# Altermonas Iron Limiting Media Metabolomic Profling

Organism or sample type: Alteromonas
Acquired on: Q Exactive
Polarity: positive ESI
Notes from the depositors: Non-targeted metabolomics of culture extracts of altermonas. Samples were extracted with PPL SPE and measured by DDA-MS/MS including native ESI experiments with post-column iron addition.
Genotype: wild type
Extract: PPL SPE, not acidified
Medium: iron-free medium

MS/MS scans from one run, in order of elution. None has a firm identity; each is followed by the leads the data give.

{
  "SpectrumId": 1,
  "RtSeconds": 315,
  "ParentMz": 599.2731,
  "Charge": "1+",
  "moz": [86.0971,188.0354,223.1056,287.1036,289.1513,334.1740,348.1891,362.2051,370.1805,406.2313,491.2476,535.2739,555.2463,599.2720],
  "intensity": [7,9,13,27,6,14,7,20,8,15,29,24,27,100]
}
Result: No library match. No formula scored well. Small ions: 86.0971 C5H12N+.

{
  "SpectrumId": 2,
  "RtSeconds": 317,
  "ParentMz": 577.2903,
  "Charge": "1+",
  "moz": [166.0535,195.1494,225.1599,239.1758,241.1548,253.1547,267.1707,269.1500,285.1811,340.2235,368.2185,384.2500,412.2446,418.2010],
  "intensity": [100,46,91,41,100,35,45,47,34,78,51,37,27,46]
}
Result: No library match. No formula scored well.

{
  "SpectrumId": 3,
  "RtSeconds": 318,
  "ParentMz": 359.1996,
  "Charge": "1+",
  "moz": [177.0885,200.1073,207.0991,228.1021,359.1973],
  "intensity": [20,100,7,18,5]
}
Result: Ion formula probably C20H27N2O4+. Confidence 0.69.
Assigned peaks: 200.1073: C13H14NO+; 228.1021: C14H14NO2+; 359.1973: C20H27N2O4+ precursor

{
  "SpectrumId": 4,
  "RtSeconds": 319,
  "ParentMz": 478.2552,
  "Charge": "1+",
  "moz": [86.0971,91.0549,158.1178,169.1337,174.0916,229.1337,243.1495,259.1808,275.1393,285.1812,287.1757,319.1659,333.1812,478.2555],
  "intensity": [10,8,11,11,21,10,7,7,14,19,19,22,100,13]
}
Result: Ion formula probably C24H36N3O7+. Confidence 0.69.
Assigned peaks: 86.0971: C5H12N+; 91.0549: C7H7+; 158.1178: C8H16NO2+; 169.1337: C9H17N2O+; 174.0916: C11H12NO+; 229.1337: C14H17N2O+; 243.1495: C15H19N2O+; 259.1808: C16H23N2O+; 275.1393: C15H19N2O3+; 285.1812: C14H25N2O4+; 287.1757: C17H23N2O2+; 319.1659: C17H23N2O4+; 333.1812: C18H25N2O4+; 478.2555: C24H36N3O7+ precursor

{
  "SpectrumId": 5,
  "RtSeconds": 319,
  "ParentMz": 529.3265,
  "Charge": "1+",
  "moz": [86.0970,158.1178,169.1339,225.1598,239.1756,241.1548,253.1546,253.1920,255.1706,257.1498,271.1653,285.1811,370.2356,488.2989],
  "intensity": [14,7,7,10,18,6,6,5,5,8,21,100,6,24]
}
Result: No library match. No formula scored well. Small ions: 169.1339 C9H17N2O+, 158.1178 C8H16NO2+, 86.0970 C5H12N+.

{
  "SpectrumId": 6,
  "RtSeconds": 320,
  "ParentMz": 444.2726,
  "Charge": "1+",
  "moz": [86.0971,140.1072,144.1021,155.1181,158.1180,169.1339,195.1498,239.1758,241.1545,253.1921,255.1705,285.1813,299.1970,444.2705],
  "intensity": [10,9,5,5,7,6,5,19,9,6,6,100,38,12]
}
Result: C21H38N3O7+; most likely C21H37N3O7 as [M+H]+. No structure assigned. Confidence 0.87.
Assigned peaks: 86.0971: C5H12N+; 140.1072: C8H14NO+; 144.1021: C7H14NO2+; 155.1181: C8H15N2O+; 158.1180: C8H16NO2+; 169.1339: C9H17N2O+; 195.1498: C11H19N2O+; 239.1758: C13H23N2O2+; 241.1545: C12H21N2O3+; 253.1921: C14H25N2O2+; 255.1705: C13H23N2O3+; 285.1813: C14H25N2O4+; 299.1970: C15H27N2O4+; 444.2705: C21H38N3O7+ precursor

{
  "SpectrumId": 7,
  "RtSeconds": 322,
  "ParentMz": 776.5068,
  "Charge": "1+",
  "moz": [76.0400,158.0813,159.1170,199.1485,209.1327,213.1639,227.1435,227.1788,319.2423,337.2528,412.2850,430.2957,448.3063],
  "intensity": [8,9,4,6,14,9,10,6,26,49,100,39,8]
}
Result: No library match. No formula scored well. Small ions: 158.0813 C7H12NO3+, 76.0400 C2H6NO2+.

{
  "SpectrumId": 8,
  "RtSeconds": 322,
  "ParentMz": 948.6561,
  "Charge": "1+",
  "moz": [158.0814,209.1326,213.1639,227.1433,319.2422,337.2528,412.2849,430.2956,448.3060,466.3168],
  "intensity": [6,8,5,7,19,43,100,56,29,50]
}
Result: [2M+NH4]+ of C26H43NO6; best candidate, uncertain: glycocholic acid, CC(CCC(=O)NCC(=O)O)C1CCC2C3C(O)CC4CC(O)CCC4(C)C3CC(O)C12C. Another ion of the same compound would help confirm this. Confidence 0.64.
Assigned peaks: 158.0814: C7H12NO3+; 209.1326: C16H17+; 213.1639: C16H21+; 227.1433: C16H19O+; 319.2422: C24H31+; 337.2528: C24H33O+; 412.2849: C26H38NO3+; 430.2956: C26H40NO4+; 448.3060: C26H42NO5+; 466.3168: C26H44NO6+

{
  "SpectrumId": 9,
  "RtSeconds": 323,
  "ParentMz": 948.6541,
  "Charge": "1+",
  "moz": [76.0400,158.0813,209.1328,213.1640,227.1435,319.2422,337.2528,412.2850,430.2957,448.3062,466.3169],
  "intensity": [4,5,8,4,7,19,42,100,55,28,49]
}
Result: [2M+NH4]+ of C26H43NO6; best candidate, uncertain: glycocholic acid, CC(CCC(=O)NCC(=O)O)C1CCC2C3C(O)CC4CC(O)CCC4(C)C3CC(O)C12C. Another ion of the same compound would help confirm this. Confidence 0.67.
Assigned peaks: 76.0400: C2H6NO2+; 158.0813: C7H12NO3+; 209.1328: C16H17+; 213.1640: C16H21+; 227.1435: C16H19O+; 319.2422: C24H31+; 337.2528: C24H33O+; 412.2850: C26H38NO3+; 430.2957: C26H40NO4+; 448.3062: C26H42NO5+; 466.3169: C26H44NO6+

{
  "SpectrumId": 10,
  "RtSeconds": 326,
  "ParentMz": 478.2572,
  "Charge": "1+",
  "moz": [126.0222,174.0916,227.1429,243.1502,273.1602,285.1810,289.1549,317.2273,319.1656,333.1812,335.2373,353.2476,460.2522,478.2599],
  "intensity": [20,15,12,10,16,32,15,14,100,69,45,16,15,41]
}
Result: C24H36N3O7+; most likely C24H35N3O7 as [M+H]+. No structure assigned. This scan alone may not settle the call. Confidence 0.85.
Assigned peaks: 174.0916: C11H12NO+; 227.1429: C16H19O+; 243.1502: C15H19N2O+; 273.1602: C16H21N2O2+; 285.1810: C14H25N2O4+; 289.1549: C16H21N2O3+; 319.1656: C17H23N2O4+; 333.1812: C18H25N2O4+; 335.2373: C22H29N3+•; 353.2476: C22H31N3O+•; 478.2599: C24H36N3O7+ precursor

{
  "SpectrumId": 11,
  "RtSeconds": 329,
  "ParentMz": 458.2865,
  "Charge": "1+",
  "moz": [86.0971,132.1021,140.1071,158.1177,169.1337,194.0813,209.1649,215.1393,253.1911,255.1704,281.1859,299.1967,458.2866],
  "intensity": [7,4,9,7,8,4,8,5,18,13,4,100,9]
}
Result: C22H40N3O7+; most likely C22H39N3O7 as [M+H]+. No structure assigned. Confidence 0.80.
Assigned peaks: 86.0971: C5H12N+; 132.1021: C6H14NO2+; 140.1071: C8H14NO+; 158.1177: C8H16NO2+; 169.1337: C9H17N2O+; 194.0813: C10H12NO3+; 209.1649: C12H21N2O+; 215.1393: C10H19N2O3+; 253.1911: C14H25N2O2+; 255.1704: C13H23N2O3+; 281.1859: C15H25N2O3+; 299.1967: C15H27N2O4+; 458.2866: C22H40N3O7+ precursor

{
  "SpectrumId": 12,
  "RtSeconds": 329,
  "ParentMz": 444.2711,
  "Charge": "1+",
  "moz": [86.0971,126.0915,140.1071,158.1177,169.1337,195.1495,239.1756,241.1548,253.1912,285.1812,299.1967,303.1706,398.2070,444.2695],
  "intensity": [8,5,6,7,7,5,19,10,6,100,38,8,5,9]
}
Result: C21H38N3O7+; most likely C21H37N3O7 as [M+H]+. No structure assigned. Confidence 0.87.
Assigned peaks: 86.0971: C5H12N+; 126.0915: C7H12NO+; 140.1071: C8H14NO+; 158.1177: C8H16NO2+; 169.1337: C9H17N2O+; 195.1495: C11H19N2O+; 239.1756: C13H23N2O2+; 241.1548: C12H21N2O3+; 253.1912: C14H25N2O2+; 285.1812: C14H25N2O4+; 299.1967: C15H27N2O4+; 444.2695: C21H38N3O7+ precursor

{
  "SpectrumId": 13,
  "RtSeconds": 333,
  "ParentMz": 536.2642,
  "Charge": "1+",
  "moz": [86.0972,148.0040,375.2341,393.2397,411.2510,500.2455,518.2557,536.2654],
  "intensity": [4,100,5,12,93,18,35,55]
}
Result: [M+Na]+ of C26H43NO7S; probably CC(CCC(=O)NCCS(=O)(=O)O)C1CCC2C3C(O)CC4CC(=O)CCC4(C)C3CC(O)C12C or a near isomer. Class: Steroids and steroid derivatives. Confidence 0.80.
Possible structures for C26H43NO7S [M+Na]+ (probability): 29% CC(CCC(=O)NCCS(=O)(=O)O)C1CCC2C3C(O)CC4CC(=O)CCC4(C)C3CC(O)C12C; 71% not listed
Assigned peaks: 86.0972: C5H12N+; 375.2341: C21H36NaO2S+; 411.2510: C24H36NaO4+; 518.2557: C26H41NNaO6S+ (H2O lost); 536.2654: C26H43NNaO7S+ precursor

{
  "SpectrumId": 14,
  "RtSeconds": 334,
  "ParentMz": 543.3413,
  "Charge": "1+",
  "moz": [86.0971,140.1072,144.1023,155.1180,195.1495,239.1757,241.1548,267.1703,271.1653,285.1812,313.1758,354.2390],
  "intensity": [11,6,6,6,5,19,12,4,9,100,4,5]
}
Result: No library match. No formula scored well. Small ions: 155.1180 C8H15N2O+, 144.1023 C7H14NO2+, 140.1072 C8H14NO+, 86.0971 C5H12N+.

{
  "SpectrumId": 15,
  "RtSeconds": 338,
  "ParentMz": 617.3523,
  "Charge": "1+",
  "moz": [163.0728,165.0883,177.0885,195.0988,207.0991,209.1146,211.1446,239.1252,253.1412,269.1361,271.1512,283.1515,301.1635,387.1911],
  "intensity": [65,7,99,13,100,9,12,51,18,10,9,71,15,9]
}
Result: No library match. No formula scored well.

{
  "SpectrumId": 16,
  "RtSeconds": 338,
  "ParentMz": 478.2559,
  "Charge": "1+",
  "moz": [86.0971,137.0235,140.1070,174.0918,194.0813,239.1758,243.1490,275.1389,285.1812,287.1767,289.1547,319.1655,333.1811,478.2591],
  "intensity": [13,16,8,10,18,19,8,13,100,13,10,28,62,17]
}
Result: C24H36N3O7+; most likely C24H35N3O7 as [M+H]+. No structure assigned. This scan alone may not settle the call. Confidence 0.87.
Assigned peaks: 86.0971: C5H12N+; 137.0235: C7H5O3+; 140.1070: C8H14NO+; 174.0918: C11H12NO+; 194.0813: C10H12NO3+; 239.1758: C13H23N2O2+; 243.1490: C15H19N2O+; 275.1389: C15H19N2O3+; 285.1812: C14H25N2O4+; 287.1767: C17H23N2O2+; 289.1547: C16H21N2O3+; 319.1655: C17H23N2O4+; 333.1811: C18H25N2O4+; 478.2591: C24H36N3O7+ precursor

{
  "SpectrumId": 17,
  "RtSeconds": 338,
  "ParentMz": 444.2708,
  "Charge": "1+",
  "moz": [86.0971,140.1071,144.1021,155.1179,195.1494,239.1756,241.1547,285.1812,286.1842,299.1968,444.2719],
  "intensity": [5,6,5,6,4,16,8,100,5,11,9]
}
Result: C21H38N3O7+; most likely C21H37N3O7 as [M+H]+. No structure assigned. Confidence 0.86.
Assigned peaks: 86.0971: C5H12N+; 140.1071: C8H14NO+; 144.1021: C7H14NO2+; 155.1179: C8H15N2O+; 195.1494: C11H19N2O+; 239.1756: C13H23N2O2+; 241.1547: C12H21N2O3+; 285.1812: C14H25N2O4+; 299.1968: C15H27N2O4+; 444.2719: C21H38N3O7+ precursor

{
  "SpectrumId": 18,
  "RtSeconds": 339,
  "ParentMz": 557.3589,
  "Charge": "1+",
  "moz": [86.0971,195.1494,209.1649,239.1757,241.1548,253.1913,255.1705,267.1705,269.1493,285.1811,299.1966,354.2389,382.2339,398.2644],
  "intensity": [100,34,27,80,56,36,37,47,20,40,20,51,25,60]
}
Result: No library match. No formula scored well. Small ions: 86.0971 C5H12N+.

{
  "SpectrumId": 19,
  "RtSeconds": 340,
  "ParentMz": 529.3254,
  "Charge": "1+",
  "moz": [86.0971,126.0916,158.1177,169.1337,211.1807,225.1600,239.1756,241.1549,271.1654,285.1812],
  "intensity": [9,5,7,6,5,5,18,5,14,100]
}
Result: Ion formula probably C28H46N2NaO6+. Another ion of the same compound would help confirm this. Confidence 0.67.
Assigned peaks: 86.0971: C5H12N+; 126.0916: C7H12NO+; 158.1177: C8H16NO2+; 169.1337: C9H17N2O+; 211.1807: C12H23N2O+; 225.1600: C12H21N2O2+; 239.1756: C13H23N2O2+; 241.1549: C12H21N2O3+; 271.1654: C13H23N2O4+; 285.1812: C14H25N2O4+

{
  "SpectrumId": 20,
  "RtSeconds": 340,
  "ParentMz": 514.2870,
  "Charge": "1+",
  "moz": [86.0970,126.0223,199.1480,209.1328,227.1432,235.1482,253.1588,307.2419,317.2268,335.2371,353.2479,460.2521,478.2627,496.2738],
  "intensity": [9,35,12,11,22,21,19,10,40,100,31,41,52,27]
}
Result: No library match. No formula scored well. Small ions: 86.0970 C5H12N+.

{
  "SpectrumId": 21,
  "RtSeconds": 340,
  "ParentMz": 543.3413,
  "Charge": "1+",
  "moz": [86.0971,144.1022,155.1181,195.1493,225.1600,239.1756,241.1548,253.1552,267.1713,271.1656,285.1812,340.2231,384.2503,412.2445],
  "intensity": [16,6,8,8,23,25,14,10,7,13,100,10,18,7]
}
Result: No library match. No formula scored well. Small ions: 155.1181 C8H15N2O+, 144.1022 C7H14NO2+, 86.0971 C5H12N+.

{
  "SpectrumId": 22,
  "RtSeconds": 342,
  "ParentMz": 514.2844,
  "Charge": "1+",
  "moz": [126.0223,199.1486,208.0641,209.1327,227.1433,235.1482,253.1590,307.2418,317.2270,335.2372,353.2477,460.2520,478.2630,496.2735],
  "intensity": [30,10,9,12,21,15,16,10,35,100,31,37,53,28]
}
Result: [M+H]+ of C26H43NO7S; best candidate, uncertain: 7-oxo-taurodeoxycholate, CC(CCC(=O)NCCS(=O)(=O)O)C1CCC2C3C(=O)CC4CC(O)CCC4(C)C3CC(O)C12C. Confidence 0.54.
Possible structures for C26H43NO7S [M+H]+ (probability): 54% 7-oxo-taurodeoxycholate, CC(CCC(=O)NCCS(=O)(=O)O)C1CCC2C3C(=O)CC4CC(O)CCC4(C)C3CC(O)C12C; 46% not listed
Assigned peaks: 126.0223: C2H8NO3S+; 199.1486: C15H19+; 208.0641: C7H14NO4S+; 209.1327: C16H17+; 227.1433: C16H19O+; 235.1482: C18H19+; 253.1590: C18H21O+; 307.2418: C23H31+; 317.2270: C24H29+; 335.2372: C24H31O+; 353.2477: C24H33O2+; 460.2520: C26H38NO4S+ (3 H2O lost); 478.2630: C26H40NO5S+ (2 H2O lost); 496.2735: C26H42NO6S+ (H2O lost)

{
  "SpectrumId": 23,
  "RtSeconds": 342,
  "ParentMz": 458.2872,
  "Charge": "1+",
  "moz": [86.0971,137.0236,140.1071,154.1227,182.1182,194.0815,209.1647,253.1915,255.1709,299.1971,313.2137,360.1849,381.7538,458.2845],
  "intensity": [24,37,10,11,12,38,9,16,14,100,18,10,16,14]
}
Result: Ion formula probably C22H40N3O7+. This scan alone may not settle the call. Confidence 0.68.
Assigned peaks: 86.0971: C5H12N+; 137.0236: C7H5O3+; 140.1071: C8H14NO+; 154.1227: C9H16NO+; 182.1182: C10H16NO2+; 194.0815: C10H12NO3+; 209.1647: C12H21N2O+; 253.1915: C14H25N2O2+; 255.1709: C13H23N2O3+; 299.1971: C15H27N2O4+; 313.2137: C16H29N2O4+; 458.2845: C22H40N3O7+ precursor

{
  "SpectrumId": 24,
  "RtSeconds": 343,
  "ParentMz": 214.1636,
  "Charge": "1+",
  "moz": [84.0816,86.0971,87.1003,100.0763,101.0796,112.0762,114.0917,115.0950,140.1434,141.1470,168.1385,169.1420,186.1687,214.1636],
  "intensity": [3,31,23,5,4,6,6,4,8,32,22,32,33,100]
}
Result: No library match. No formula scored well. Mass differences fit CO to 186.1687, CH3NO to 169.1420. Small ions: 140.1434 C9H18N+, 86.0971 C5H12N+.

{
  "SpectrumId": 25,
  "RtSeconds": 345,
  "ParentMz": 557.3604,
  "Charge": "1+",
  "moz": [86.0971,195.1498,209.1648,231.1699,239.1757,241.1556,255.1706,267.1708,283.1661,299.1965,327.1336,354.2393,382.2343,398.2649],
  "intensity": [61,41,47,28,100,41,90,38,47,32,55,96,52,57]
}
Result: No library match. Ranked ion formulas (unconfirmed): C32H49N2O6+ (94% of fragment height). Small ions: 86.0971 C5H12N+.

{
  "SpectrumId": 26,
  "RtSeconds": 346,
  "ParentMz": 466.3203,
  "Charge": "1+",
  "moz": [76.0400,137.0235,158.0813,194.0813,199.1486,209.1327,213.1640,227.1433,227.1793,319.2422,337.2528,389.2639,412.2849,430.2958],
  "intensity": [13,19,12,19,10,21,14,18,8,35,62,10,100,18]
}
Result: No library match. No formula scored well. Small ions: 158.0813 C7H12NO3+, 76.0400 C2H6NO2+.

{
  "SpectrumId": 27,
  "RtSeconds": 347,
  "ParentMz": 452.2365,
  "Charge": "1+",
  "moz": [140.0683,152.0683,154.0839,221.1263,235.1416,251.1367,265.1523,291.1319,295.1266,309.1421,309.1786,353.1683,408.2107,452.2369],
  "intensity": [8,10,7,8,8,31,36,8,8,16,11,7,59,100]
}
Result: C20H35N3NaO7+; most likely C20H35N3O7 as [M+Na]+. No structure assigned. Class: Carboxylic acids and derivatives. Another ion of the same compound would help confirm this. Confidence 0.86.
Assigned peaks: 140.0683: C5H11NNaO2+; 152.0683: C6H11NNaO2+; 154.0839: C6H13NNaO2+; 221.1263: C10H18N2NaO2+; 235.1416: C11H20N2NaO2+; 251.1367: C11H20N2NaO3+; 265.1523: C12H22N2NaO3+; 291.1319: C13H20N2NaO4+; 295.1266: C12H20N2NaO5+; 309.1421: C13H22N2NaO5+; 309.1786: C14H26N2NaO4+; 353.1683: C15H26N2NaO6+ (C5H9NO lost); 408.2107: C18H31N3NaO6+ (C2H4O lost); 452.2369: C20H35N3NaO7+ precursor

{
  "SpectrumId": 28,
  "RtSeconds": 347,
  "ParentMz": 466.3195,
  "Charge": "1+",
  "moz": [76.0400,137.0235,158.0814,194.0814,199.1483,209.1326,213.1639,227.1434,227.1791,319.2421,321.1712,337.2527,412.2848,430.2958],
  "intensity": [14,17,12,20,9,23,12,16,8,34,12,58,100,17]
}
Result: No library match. No formula scored well. Small ions: 158.0814 C7H12NO3+, 76.0400 C2H6NO2+.

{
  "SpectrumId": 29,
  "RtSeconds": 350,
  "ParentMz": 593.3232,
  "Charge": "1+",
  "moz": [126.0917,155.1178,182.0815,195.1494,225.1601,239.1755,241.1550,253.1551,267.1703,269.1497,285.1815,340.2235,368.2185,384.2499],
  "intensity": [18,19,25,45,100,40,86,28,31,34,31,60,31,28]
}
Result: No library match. No formula scored well. Small ions: 126.0917 C7H12NO+.
